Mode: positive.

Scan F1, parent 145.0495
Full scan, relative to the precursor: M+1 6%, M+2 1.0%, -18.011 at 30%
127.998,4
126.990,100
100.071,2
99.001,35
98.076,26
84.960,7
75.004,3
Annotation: The ion is C6H9O4+. A better scan would help confirm this. Much of the strong signal is not assigned to this ion. RT 496 s. CE 35.

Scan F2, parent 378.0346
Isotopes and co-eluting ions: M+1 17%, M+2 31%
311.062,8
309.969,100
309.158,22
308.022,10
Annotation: Likely inorganic or metal-containing ion. A better scan would help confirm this. RT 493 s. CE 35.

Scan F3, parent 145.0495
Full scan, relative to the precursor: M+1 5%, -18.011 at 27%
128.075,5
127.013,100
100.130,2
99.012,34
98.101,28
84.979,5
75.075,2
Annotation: The ion is C6H9O4+. A better scan would help confirm this. Much of the strong signal is not assigned to this ion. RT 498 s. CE 35.

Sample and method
Listed for the study as a whole: Jatropha curcas, blank sample
Acquired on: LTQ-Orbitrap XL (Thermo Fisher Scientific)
This injection: organism: Jatropha curcas; dev stage: stage 4; tissue: fruit; isolate: KDRI2022_SE15_JC0004
Data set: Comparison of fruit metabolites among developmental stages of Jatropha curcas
